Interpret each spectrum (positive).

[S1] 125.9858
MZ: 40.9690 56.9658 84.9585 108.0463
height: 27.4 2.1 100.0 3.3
Likely inorganic or metal-containing ion. RT = 0.8 min

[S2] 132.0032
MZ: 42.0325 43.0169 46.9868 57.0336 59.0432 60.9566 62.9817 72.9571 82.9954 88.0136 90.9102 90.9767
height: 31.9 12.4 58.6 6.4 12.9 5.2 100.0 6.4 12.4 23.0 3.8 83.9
Likely inorganic or metal-containing ion. RT = 0.8 min

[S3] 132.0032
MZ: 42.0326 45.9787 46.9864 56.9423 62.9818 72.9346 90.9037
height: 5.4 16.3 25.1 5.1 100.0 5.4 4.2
Likely inorganic or metal-containing ion. RT = 0.8 min

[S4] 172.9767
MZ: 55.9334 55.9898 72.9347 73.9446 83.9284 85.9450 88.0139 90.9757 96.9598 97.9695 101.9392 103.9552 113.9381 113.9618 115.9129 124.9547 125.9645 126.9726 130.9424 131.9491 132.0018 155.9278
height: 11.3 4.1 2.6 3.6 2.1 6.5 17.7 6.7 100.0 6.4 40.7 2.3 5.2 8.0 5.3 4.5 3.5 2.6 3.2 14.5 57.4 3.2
Likely inorganic or metal-containing ion. RT = 0.8 min

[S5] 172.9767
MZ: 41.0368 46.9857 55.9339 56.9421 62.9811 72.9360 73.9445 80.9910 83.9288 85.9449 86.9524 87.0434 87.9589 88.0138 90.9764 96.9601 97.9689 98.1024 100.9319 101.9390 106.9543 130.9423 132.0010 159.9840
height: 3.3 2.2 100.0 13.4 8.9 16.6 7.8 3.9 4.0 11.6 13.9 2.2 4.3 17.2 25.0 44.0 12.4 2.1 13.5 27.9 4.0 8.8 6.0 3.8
Likely inorganic or metal-containing ion. RT = 0.8 min

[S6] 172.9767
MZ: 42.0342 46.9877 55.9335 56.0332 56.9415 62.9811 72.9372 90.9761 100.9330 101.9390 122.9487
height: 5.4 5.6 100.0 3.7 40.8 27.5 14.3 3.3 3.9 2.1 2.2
Likely inorganic or metal-containing ion. RT = 0.8 min

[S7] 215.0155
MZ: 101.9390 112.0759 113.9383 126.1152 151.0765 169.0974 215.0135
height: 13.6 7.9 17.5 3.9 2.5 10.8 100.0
Best ion formula, uncertain: C6H8NaO7+. A better scan would help confirm this. RT = 0.8 min

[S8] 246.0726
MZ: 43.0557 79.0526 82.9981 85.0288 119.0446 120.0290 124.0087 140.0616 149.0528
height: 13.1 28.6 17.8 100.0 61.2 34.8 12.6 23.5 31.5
Ranked ion formulas (unconfirmed): C8H12N3O6+ 0.15. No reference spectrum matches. RT = 0.9 min

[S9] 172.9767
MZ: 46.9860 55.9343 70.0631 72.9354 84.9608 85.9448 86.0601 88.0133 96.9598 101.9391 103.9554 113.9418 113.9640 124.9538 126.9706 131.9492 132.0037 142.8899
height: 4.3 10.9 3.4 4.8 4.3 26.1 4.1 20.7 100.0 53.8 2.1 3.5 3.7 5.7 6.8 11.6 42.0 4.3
Likely inorganic or metal-containing ion. RT = 0.9 min

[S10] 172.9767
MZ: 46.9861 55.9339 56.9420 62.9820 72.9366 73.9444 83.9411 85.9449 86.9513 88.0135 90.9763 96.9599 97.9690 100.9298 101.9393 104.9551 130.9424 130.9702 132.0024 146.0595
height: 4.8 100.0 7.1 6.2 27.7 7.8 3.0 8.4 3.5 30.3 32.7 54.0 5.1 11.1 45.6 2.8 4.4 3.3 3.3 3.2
Likely inorganic or metal-containing ion. RT = 0.9 min

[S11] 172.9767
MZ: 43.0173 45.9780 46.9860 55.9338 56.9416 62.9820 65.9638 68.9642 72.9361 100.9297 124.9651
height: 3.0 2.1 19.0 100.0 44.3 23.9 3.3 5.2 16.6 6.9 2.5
Likely inorganic or metal-containing ion. RT = 0.9 min

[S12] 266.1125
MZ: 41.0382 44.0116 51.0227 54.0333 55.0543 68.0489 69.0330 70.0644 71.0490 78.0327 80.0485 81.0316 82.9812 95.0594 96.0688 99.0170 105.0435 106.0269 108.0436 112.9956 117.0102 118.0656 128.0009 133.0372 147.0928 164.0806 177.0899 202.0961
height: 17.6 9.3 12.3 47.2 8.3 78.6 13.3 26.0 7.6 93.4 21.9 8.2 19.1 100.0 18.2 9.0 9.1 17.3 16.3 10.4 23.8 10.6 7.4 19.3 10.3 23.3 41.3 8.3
Ion C12H16N3O4+, likely [M+H]+ of C12H15N3O4; structure open. RT = 0.9 min.
Assigned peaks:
202.0961 C11H12N3O+ (loss of CH2O2 + H2O)
177.0899 C11H13O2+ (loss of CH3N3O2)
164.0806 C8H10N3O+
147.0928 C9H11N2+
118.0656 C8H8N+
108.0436 C6H6NO+
106.0269 C6H4NO+
105.0435 C6H5N2+
99.0170 C3H3N2O2+
95.0594 C5H7N2+
80.0485 C5H6N+
78.0327 C5H4N+
71.0490 C4H7O+
70.0644 C4H8N+
69.0330 C4H5O+
68.0489 C4H6N+
55.0543 C4H7+
54.0333 C3H4N+
51.0227 C4H3+
44.0116 CH2NO+
41.0382 C3H5+
Possible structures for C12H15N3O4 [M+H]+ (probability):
CC#Cc1cn(C2CC(O)C(CO)O2)c(=O)nc1N: 0.10
none of these: 0.90

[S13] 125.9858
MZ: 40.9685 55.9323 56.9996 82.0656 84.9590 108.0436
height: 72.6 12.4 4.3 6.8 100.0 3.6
Likely inorganic or metal-containing ion. RT = 0.9 min

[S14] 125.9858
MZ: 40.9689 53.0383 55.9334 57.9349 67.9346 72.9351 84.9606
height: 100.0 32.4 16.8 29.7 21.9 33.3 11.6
Likely inorganic or metal-containing ion. RT = 0.9 min

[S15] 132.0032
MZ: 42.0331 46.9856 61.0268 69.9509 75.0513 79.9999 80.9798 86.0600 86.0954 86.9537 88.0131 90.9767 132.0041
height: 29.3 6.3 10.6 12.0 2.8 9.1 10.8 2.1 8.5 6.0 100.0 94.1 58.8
Likely inorganic or metal-containing ion. A better scan would help confirm this. RT = 0.9 min

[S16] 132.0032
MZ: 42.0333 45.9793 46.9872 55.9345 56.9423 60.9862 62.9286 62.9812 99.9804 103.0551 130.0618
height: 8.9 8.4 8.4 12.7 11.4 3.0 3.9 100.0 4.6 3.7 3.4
Likely inorganic or metal-containing ion. RT = 0.9 min

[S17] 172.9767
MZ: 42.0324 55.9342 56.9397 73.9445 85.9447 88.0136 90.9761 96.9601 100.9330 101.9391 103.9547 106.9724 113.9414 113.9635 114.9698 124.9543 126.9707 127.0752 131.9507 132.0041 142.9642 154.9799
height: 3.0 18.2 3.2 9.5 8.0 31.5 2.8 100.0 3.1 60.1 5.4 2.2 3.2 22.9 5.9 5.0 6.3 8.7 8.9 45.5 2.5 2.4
Likely inorganic or metal-containing ion. RT = 0.9 min

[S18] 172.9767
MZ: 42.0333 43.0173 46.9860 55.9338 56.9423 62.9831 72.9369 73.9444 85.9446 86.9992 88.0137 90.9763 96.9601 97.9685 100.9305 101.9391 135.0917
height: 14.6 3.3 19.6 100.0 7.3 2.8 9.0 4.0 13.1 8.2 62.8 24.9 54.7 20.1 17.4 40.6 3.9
Likely inorganic or metal-containing ion. RT = 0.9 min

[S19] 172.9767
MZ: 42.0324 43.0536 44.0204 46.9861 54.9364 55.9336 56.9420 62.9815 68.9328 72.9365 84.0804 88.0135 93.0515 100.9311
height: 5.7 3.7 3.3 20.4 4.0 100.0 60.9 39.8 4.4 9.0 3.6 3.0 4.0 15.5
Likely inorganic or metal-containing ion. RT = 0.9 min

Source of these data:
Organism or sample type: Penicillium atrosanguineum
Instrument: 6545 Q-TOF LC/MS
Preparation in this study: Cultures grown 11 days at 25 C, extracted with methanol or diluted in acetonitrile, analysed by LC-MS on an Agilent 6545 Q-TOF.
Sample metadata: genotype: wild type; time: 11 days; extract: methanol 1:1; strain: 34669; medium: MEA
Project: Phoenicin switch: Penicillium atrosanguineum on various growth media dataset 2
